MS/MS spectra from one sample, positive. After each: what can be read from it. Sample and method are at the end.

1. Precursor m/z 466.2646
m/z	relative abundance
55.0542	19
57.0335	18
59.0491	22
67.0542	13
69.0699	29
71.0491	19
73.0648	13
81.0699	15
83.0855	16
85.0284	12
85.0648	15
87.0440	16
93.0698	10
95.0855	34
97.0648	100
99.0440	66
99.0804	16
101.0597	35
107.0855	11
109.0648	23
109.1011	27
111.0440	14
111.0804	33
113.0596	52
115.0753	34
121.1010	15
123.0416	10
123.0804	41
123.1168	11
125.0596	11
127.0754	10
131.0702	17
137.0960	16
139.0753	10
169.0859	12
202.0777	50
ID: Likely formula C21H36O10 ([M+NH4]+, ion C21H40NO10+). RT 13.8 min.
Assigned peaks: 55.0542: C4H7+ | 57.0335: C3H5O+ | 59.0491: C3H7O+ | 67.0542: C5H7+ | 69.0699: C5H9+ | 71.0491: C4H7O+ | 73.0648: C4H9O+ | 81.0699: C6H9+ | 83.0855: C6H11+ | 85.0284: C4H5O2+ | 85.0648: C5H9O+ | 87.0440: C4H7O2+ | 93.0698: C7H9+ | 95.0855: C7H11+ | 97.0648: C6H9O+ | 99.0440: C5H7O2+ | 99.0804: C6H11O+ | 101.0597: C5H9O2+ | 107.0855: C8H11+ | 109.0648: C7H9O+ | 109.1011: C8H13+ | 111.0440: C6H7O2+ | 111.0804: C7H11O+ | 113.0596: C6H9O2+ | 115.0753: C6H11O2+ | 123.1168: C9H15+ | 125.0596: C7H9O2+ | 127.0754: C7H11O2+ | 131.0702: C6H11O3+ | 137.0960: C9H13O+ | 139.0753: C8H11O2+ | 169.0859: C9H13O3+

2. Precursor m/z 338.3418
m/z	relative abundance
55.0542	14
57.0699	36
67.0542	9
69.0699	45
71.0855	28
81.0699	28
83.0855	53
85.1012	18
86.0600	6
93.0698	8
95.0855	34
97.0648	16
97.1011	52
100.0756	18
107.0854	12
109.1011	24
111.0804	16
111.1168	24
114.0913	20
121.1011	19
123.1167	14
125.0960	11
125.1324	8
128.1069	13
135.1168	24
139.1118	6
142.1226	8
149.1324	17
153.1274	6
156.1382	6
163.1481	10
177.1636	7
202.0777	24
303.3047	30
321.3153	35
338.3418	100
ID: Likely formula C22H43NO ([M+H]+, ion C22H44NO+). RT 14.0 min.
Assigned peaks: 55.0542: C4H7+ | 57.0699: C4H9+ | 67.0542: C5H7+ | 69.0699: C5H9+ | 71.0855: C5H11+ | 81.0699: C6H9+ | 83.0855: C6H11+ | 85.1012: C6H13+ | 86.0600: C4H8NO+ | 93.0698: C7H9+ | 95.0855: C7H11+ | 97.0648: C6H9O+ | 97.1011: C7H13+ | 100.0756: C5H10NO+ | 107.0854: C8H11+ | 109.1011: C8H13+ | 111.0804: C7H11O+ | 111.1168: C8H15+ | 114.0913: C6H12NO+ | 123.1167: C9H15+ | 125.0960: C8H13O+ | 125.1324: C9H17+ | 128.1069: C7H14NO+ | 135.1168: C10H15+ | 139.1118: C9H15O+ | 142.1226: C8H16NO+ | 149.1324: C11H17+ | 153.1274: C10H17O+ | 156.1382: C9H18NO+ | 163.1481: C12H19+ | 177.1636: C13H21+ | 303.3047: C22H39+ (H2O + NH3 lost) | 321.3153: C22H41O+ (NH3 lost) | 338.3418: precursor

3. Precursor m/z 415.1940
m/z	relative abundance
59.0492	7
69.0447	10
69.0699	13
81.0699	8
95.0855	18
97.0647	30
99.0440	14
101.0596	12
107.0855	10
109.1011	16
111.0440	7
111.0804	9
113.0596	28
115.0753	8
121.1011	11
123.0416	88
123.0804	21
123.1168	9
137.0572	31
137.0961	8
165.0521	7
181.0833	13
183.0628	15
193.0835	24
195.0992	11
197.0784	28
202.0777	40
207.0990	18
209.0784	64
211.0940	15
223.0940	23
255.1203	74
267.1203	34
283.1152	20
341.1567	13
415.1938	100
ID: Likely formula C18H32O9 ([M+Na]+, ion C18H32NaO9+). RT 14.1 min.
Assigned peaks: 59.0492: C3H7O+ | 69.0699: C5H9+ | 81.0699: C6H9+ | 95.0855: C7H11+ | 97.0647: C6H9O+ | 99.0440: C5H7O2+ | 101.0596: C5H9O2+ | 107.0855: C8H11+ | 109.1011: C8H13+ | 111.0440: C6H7O2+ | 111.0804: C7H11O+ | 113.0596: C6H9O2+ | 115.0753: C6H11O2+ | 123.0416: C5H8NaO2+ | 123.1168: C9H15+ | 137.0572: C6H10NaO2+ | 137.0961: C9H13O+ | 165.0521: C7H10NaO3+ | 181.0833: C8H14NaO3+ | 183.0628: C7H12NaO4+ | 193.0835: C9H14NaO3+ | 195.0992: C9H16NaO3+ | 197.0784: C8H14NaO4+ | 207.0990: C10H16NaO3+ | 209.0784: C9H14NaO4+ | 211.0940: C9H16NaO4+ | 223.0940: C10H16NaO4+ | 255.1203: C11H20NaO5+ | 267.1203: C12H20NaO5+ | 283.1152: C12H20NaO6+ | 341.1567: C15H26NaO7+ (C3H6O2 lost) | 415.1938: precursor

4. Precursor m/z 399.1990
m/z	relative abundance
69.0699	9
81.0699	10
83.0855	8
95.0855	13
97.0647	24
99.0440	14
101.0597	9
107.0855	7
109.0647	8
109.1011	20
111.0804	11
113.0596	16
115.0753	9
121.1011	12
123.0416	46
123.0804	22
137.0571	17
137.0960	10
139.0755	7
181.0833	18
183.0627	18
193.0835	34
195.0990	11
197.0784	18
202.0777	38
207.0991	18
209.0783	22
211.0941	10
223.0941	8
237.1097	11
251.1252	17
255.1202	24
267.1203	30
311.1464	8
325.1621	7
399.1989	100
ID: Likely formula C18H32O8 ([M+Na]+, ion C18H32NaO8+). RT 13.9 min.
Assigned peaks: 69.0699: C5H9+ | 81.0699: C6H9+ | 83.0855: C6H11+ | 95.0855: C7H11+ | 97.0647: C6H9O+ | 99.0440: C5H7O2+ | 101.0597: C5H9O2+ | 107.0855: C8H11+ | 109.0647: C7H9O+ | 109.1011: C8H13+ | 111.0804: C7H11O+ | 113.0596: C6H9O2+ | 115.0753: C6H11O2+ | 123.0416: C5H8NaO2+ | 137.0571: C6H10NaO2+ | 137.0960: C9H13O+ | 139.0755: C8H11O2+ | 181.0833: C8H14NaO3+ | 183.0627: C7H12NaO4+ | 193.0835: C9H14NaO3+ | 195.0990: C9H16NaO3+ | 197.0784: C8H14NaO4+ | 207.0991: C10H16NaO3+ | 209.0783: C9H14NaO4+ | 211.0941: C9H16NaO4+ | 223.0941: C10H16NaO4+ | 237.1097: C11H18NaO4+ | 251.1252: C12H20NaO4+ | 255.1202: C11H20NaO5+ | 267.1203: C12H20NaO5+ | 311.1464: C14H24NaO6+ (C4H8O2 lost) | 325.1621: C15H26NaO6+ (C3H6O2 lost) | 399.1989: precursor

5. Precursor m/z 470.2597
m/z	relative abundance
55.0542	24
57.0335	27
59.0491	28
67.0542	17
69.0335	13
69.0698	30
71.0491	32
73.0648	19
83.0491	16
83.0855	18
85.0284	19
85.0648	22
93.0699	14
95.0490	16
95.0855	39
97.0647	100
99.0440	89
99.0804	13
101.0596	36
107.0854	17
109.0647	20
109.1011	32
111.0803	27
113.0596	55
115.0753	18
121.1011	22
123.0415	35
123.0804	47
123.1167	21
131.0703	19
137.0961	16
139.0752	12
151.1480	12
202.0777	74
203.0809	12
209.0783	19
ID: Likely formula C20H36O11 ([M+NH4]+, ion C20H40NO11+). RT 13.8 min.
Assigned peaks: 55.0542: C4H7+ | 57.0335: C3H5O+ | 59.0491: C3H7O+ | 67.0542: C5H7+ | 69.0335: C4H5O+ | 69.0698: C5H9+ | 71.0491: C4H7O+ | 73.0648: C4H9O+ | 83.0491: C5H7O+ | 83.0855: C6H11+ | 85.0284: C4H5O2+ | 85.0648: C5H9O+ | 93.0699: C7H9+ | 95.0490: C6H7O+ | 95.0855: C7H11+ | 97.0647: C6H9O+ | 99.0440: C5H7O2+ | 99.0804: C6H11O+ | 101.0596: C5H9O2+ | 107.0854: C8H11+ | 109.0647: C7H9O+ | 109.1011: C8H13+ | 111.0803: C7H11O+ | 113.0596: C6H9O2+ | 115.0753: C6H11O2+ | 123.1167: C9H15+ | 131.0703: C6H11O3+ | 137.0961: C9H13O+ | 139.0752: C8H11O2+ | 151.1480: C11H19+

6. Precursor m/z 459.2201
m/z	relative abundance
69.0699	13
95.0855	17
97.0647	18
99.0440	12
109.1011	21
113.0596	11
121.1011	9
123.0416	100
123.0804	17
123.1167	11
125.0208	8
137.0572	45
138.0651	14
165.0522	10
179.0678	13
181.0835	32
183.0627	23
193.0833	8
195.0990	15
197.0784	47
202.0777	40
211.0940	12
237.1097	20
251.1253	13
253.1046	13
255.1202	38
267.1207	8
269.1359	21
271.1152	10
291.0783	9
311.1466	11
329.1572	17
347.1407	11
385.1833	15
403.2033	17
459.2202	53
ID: Likely formula C20H36O10 ([M+Na]+, ion C20H36NaO10+). RT 13.8 min.
Assigned peaks: 69.0699: C5H9+ | 95.0855: C7H11+ | 97.0647: C6H9O+ | 99.0440: C5H7O2+ | 109.1011: C8H13+ | 113.0596: C6H9O2+ | 123.0416: C5H8NaO2+ | 123.1167: C9H15+ | 125.0208: C4H6NaO3+ | 137.0572: C6H10NaO2+ | 165.0522: C7H10NaO3+ | 179.0678: C8H12NaO3+ | 181.0835: C8H14NaO3+ | 183.0627: C7H12NaO4+ | 193.0833: C9H14NaO3+ | 195.0990: C9H16NaO3+ | 197.0784: C8H14NaO4+ | 211.0940: C9H16NaO4+ | 237.1097: C11H18NaO4+ | 251.1253: C12H20NaO4+ | 253.1046: C11H18NaO5+ | 255.1202: C11H20NaO5+ | 267.1207: C12H20NaO5+ | 269.1359: C12H22NaO5+ | 271.1152: C11H20NaO6+ | 311.1466: C14H24NaO6+ | 329.1572: C14H26NaO7+ | 385.1833: C17H30NaO8+ (C3H6O2 lost) | 459.2202: precursor

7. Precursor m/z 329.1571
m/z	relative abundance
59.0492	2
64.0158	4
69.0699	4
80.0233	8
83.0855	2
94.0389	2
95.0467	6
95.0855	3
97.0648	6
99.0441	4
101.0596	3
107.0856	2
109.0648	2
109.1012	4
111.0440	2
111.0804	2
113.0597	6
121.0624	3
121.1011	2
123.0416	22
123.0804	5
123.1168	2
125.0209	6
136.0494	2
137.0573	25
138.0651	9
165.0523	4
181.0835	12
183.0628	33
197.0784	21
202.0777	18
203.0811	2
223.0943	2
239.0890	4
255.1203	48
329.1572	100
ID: Likely formula C14H26O7 ([M+Na]+, ion C14H26NaO7+). A better scan would help confirm this. RT 13.8 min.
Assigned peaks: 69.0699: C5H9+ | 83.0855: C6H11+ | 95.0467: C4H8NaO+ | 95.0855: C7H11+ | 97.0648: C6H9O+ | 99.0441: C5H7O2+ | 101.0596: C5H9O2+ | 107.0856: C8H11+ | 109.0648: C7H9O+ | 109.1012: C8H13+ | 111.0440: C6H7O2+ | 111.0804: C7H11O+ | 113.0597: C6H9O2+ | 121.0624: C6H10NaO+ | 123.0416: C5H8NaO2+ | 123.1168: C9H15+ | 125.0209: C4H6NaO3+ | 137.0573: C6H10NaO2+ | 165.0523: C7H10NaO3+ | 181.0835: C8H14NaO3+ | 183.0628: C7H12NaO4+ | 197.0784: C8H14NaO4+ | 223.0943: C10H16NaO4+ | 239.0890: C10H16NaO5+ (C4H10O2 lost) | 255.1203: C11H20NaO5+ (C3H6O2 lost) | 329.1572: precursor

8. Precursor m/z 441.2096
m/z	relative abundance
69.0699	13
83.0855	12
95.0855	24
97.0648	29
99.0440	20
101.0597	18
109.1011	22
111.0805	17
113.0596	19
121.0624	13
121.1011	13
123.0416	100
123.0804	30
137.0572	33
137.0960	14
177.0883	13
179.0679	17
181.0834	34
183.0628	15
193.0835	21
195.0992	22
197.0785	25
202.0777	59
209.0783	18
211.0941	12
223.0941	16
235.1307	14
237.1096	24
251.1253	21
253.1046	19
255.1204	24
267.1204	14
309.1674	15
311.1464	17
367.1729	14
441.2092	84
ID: Likely formula C20H34O9 ([M+Na]+, ion C20H34NaO9+). RT 13.8 min.
Assigned peaks: 69.0699: C5H9+ | 83.0855: C6H11+ | 95.0855: C7H11+ | 97.0648: C6H9O+ | 99.0440: C5H7O2+ | 101.0597: C5H9O2+ | 109.1011: C8H13+ | 111.0805: C7H11O+ | 113.0596: C6H9O2+ | 121.0624: C6H10NaO+ | 123.0416: C5H8NaO2+ | 137.0572: C6H10NaO2+ | 137.0960: C9H13O+ | 177.0883: C9H14NaO2+ | 179.0679: C8H12NaO3+ | 181.0834: C8H14NaO3+ | 183.0628: C7H12NaO4+ | 193.0835: C9H14NaO3+ | 195.0992: C9H16NaO3+ | 197.0785: C8H14NaO4+ | 209.0783: C9H14NaO4+ | 211.0941: C9H16NaO4+ | 223.0941: C10H16NaO4+ | 235.1307: C12H20NaO3+ | 237.1096: C11H18NaO4+ | 251.1253: C12H20NaO4+ | 253.1046: C11H18NaO5+ | 255.1204: C11H20NaO5+ | 267.1204: C12H20NaO5+ | 309.1674: C15H26NaO5+ | 311.1464: C14H24NaO6+ | 367.1729: C17H28NaO7+ (C3H6O2 lost) | 441.2092: precursor

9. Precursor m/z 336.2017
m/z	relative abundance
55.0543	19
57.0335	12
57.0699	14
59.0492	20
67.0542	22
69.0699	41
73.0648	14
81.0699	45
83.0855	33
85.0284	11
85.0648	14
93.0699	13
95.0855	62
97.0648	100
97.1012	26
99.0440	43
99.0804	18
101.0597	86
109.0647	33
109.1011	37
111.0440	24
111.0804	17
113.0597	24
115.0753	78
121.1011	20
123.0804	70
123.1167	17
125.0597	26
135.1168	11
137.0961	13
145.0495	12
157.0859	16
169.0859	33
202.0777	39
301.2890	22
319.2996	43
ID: Likely formula C15H26O7 ([M+NH4]+, ion C15H30NO7+). RT 13.9 min.
Assigned peaks: 55.0543: C4H7+ | 57.0335: C3H5O+ | 57.0699: C4H9+ | 59.0492: C3H7O+ | 67.0542: C5H7+ | 69.0699: C5H9+ | 73.0648: C4H9O+ | 81.0699: C6H9+ | 83.0855: C6H11+ | 85.0284: C4H5O2+ | 85.0648: C5H9O+ | 93.0699: C7H9+ | 95.0855: C7H11+ | 97.0648: C6H9O+ | 97.1012: C7H13+ | 99.0440: C5H7O2+ | 99.0804: C6H11O+ | 101.0597: C5H9O2+ | 109.0647: C7H9O+ | 109.1011: C8H13+ | 111.0440: C6H7O2+ | 111.0804: C7H11O+ | 113.0597: C6H9O2+ | 115.0753: C6H11O2+ | 123.1167: C9H15+ | 125.0597: C7H9O2+ | 135.1168: C10H15+ | 137.0961: C9H13O+ | 145.0495: C6H9O4+ | 157.0859: C8H13O3+ | 169.0859: C9H13O3+

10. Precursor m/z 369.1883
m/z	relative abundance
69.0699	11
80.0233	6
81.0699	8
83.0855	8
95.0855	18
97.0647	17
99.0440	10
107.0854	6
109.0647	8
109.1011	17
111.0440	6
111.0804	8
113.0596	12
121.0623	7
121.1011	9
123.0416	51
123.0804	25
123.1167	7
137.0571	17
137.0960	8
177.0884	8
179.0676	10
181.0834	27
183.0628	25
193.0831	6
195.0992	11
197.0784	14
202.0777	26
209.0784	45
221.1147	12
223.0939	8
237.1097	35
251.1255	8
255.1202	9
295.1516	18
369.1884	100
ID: Likely formula C17H30O7 ([M+Na]+, ion C17H30NaO7+). RT 13.9 min.
Assigned peaks: 69.0699: C5H9+ | 81.0699: C6H9+ | 83.0855: C6H11+ | 95.0855: C7H11+ | 97.0647: C6H9O+ | 99.0440: C5H7O2+ | 107.0854: C8H11+ | 109.0647: C7H9O+ | 109.1011: C8H13+ | 111.0440: C6H7O2+ | 111.0804: C7H11O+ | 113.0596: C6H9O2+ | 121.0623: C6H10NaO+ | 123.0416: C5H8NaO2+ | 123.1167: C9H15+ | 137.0571: C6H10NaO2+ | 137.0960: C9H13O+ | 177.0884: C9H14NaO2+ | 179.0676: C8H12NaO3+ | 181.0834: C8H14NaO3+ | 183.0628: C7H12NaO4+ | 193.0831: C9H14NaO3+ | 195.0992: C9H16NaO3+ | 197.0784: C8H14NaO4+ | 209.0784: C9H14NaO4+ | 221.1147: C11H18NaO3+ | 223.0939: C10H16NaO4+ | 237.1097: C11H18NaO4+ | 251.1255: C12H20NaO4+ | 255.1202: C11H20NaO5+ | 295.1516: C14H24NaO5+ (C3H6O2 lost) | 369.1884: precursor

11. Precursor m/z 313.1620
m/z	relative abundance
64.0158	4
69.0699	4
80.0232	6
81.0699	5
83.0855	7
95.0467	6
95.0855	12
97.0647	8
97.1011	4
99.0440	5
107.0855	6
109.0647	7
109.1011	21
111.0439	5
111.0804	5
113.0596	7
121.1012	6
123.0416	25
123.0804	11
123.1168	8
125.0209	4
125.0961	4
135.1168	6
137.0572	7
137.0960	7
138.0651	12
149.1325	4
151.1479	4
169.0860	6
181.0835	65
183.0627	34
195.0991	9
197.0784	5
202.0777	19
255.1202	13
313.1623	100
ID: Likely formula C14H26O6 ([M+Na]+, ion C14H26NaO6+). RT 14.0 min.
Assigned peaks: 69.0699: C5H9+ | 81.0699: C6H9+ | 83.0855: C6H11+ | 95.0467: C4H8NaO+ | 95.0855: C7H11+ | 97.0647: C6H9O+ | 97.1011: C7H13+ | 99.0440: C5H7O2+ | 107.0855: C8H11+ | 109.0647: C7H9O+ | 109.1011: C8H13+ | 111.0439: C6H7O2+ | 111.0804: C7H11O+ | 113.0596: C6H9O2+ | 123.0416: C5H8NaO2+ | 123.1168: C9H15+ | 125.0209: C4H6NaO3+ | 125.0961: C8H13O+ | 135.1168: C10H15+ | 137.0572: C6H10NaO2+ | 137.0960: C9H13O+ | 149.1325: C11H17+ | 151.1479: C11H19+ | 169.0860: C9H13O3+ | 181.0835: C8H14NaO3+ | 183.0627: C7H12NaO4+ | 195.0991: C9H16NaO3+ | 197.0784: C8H14NaO4+ | 255.1202: C11H20NaO5+ (C3H6O lost) | 313.1623: precursor

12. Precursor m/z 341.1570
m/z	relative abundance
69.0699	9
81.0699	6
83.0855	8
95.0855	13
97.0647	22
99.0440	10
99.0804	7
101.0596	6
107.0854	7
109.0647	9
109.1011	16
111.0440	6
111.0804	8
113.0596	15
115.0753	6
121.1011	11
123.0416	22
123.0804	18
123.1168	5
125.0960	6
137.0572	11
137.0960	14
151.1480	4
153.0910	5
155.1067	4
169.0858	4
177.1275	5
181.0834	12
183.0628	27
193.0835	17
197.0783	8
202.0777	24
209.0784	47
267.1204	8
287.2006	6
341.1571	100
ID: Likely formula C15H26O7 ([M+Na]+, ion C15H26NaO7+). RT 14.0 min.
Assigned peaks: 69.0699: C5H9+ | 81.0699: C6H9+ | 83.0855: C6H11+ | 95.0855: C7H11+ | 97.0647: C6H9O+ | 99.0440: C5H7O2+ | 99.0804: C6H11O+ | 101.0596: C5H9O2+ | 107.0854: C8H11+ | 109.0647: C7H9O+ | 109.1011: C8H13+ | 111.0440: C6H7O2+ | 111.0804: C7H11O+ | 113.0596: C6H9O2+ | 115.0753: C6H11O2+ | 123.0416: C5H8NaO2+ | 123.1168: C9H15+ | 125.0960: C8H13O+ | 137.0572: C6H10NaO2+ | 137.0960: C9H13O+ | 151.1480: C11H19+ | 153.0910: C9H13O2+ | 155.1067: C9H15O2+ | 169.0858: C9H13O3+ | 177.1275: C12H17O+ | 181.0834: C8H14NaO3+ | 183.0628: C7H12NaO4+ | 193.0835: C9H14NaO3+ | 197.0783: C8H14NaO4+ | 209.0784: C9H14NaO4+ | 267.1204: C12H20NaO5+ (C3H6O2 lost) | 341.1571: precursor

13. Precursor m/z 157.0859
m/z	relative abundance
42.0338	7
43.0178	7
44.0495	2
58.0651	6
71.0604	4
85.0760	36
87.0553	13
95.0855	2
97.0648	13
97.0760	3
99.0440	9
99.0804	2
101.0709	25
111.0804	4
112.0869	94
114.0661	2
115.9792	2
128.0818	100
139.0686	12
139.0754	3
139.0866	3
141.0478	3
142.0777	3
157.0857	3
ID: Ion formula probably C8H13O3+. RT 14.2 min.

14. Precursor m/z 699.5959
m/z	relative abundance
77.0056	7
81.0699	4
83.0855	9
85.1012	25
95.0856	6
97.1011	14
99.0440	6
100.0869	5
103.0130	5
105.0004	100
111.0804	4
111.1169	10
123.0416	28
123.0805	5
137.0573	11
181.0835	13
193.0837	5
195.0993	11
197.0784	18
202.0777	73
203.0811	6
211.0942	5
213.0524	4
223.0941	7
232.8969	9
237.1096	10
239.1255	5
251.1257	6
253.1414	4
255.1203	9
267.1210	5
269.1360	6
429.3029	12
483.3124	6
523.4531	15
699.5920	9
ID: Fragments with one fitting formula: 111.1169 C8H15+, 99.0440 C5H7O2+, 97.1011 C7H13+, 95.0856 C7H11+, 85.1012 C6H13+, 83.0855 C6H11+. RT 14.2 min.

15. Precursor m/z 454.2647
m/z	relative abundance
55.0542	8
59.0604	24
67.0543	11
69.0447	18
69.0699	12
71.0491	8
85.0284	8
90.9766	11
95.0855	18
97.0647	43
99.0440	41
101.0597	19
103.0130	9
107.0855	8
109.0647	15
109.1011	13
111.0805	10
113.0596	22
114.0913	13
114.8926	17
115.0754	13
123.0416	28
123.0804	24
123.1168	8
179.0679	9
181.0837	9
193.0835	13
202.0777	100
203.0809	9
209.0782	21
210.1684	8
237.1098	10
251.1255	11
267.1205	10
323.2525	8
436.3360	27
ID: Likely formula C20H36O10 ([M+NH4]+, ion C20H40NO10+). A better scan would help confirm this. RT 14.2 min.
Assigned peaks: 55.0542: C4H7+ | 67.0543: C5H7+ | 69.0699: C5H9+ | 71.0491: C4H7O+ | 85.0284: C4H5O2+ | 95.0855: C7H11+ | 97.0647: C6H9O+ | 99.0440: C5H7O2+ | 101.0597: C5H9O2+ | 107.0855: C8H11+ | 109.0647: C7H9O+ | 109.1011: C8H13+ | 111.0805: C7H11O+ | 113.0596: C6H9O2+ | 115.0754: C6H11O2+ | 123.1168: C9H15+

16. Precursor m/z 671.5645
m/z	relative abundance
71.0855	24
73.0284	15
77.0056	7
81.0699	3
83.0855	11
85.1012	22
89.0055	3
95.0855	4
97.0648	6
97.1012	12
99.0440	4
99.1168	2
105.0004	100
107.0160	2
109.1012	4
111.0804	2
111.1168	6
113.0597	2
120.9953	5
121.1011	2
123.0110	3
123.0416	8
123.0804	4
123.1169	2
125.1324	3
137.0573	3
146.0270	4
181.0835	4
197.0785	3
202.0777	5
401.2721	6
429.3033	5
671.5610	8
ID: Likely formula C40H78O5S ([M+H]+, ion C40H79O5S+). RT 14.0 min.
Assigned peaks: 71.0855: C5H11+ | 73.0284: C3H5O2+ | 77.0056: C2H5OS+ | 83.0855: C6H11+ | 85.1012: C6H13+ | 95.0855: C7H11+ | 97.0648: C6H9O+ | 97.1012: C7H13+ | 105.0004: C3H5O2S+ | 109.1012: C8H13+ | 111.1168: C8H15+ | 120.9953: C3H5O3S+ | 401.2721: C22H41O4S+ | 429.3033: C24H45O4S+ | 671.5610: precursor

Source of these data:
Instrument: Orbitrap Exploris 120
Study design: Interlaboratory LC-MS comparison of marine dissolved organic matter and algal extracts. Samples include an algal extract, a marine DOM sample, and mixtures of the two at different ratios, measured in triplicate with blanks and QC.
Preparation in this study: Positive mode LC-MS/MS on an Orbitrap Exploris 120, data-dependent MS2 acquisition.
Sample metadata: method: positive mode, MS2, Orbitrap Exploris 120; material: algal extract mixed with marine dissolved organic matter
Data set: DOM Interlab LCMS Study - Lab 19
Tags: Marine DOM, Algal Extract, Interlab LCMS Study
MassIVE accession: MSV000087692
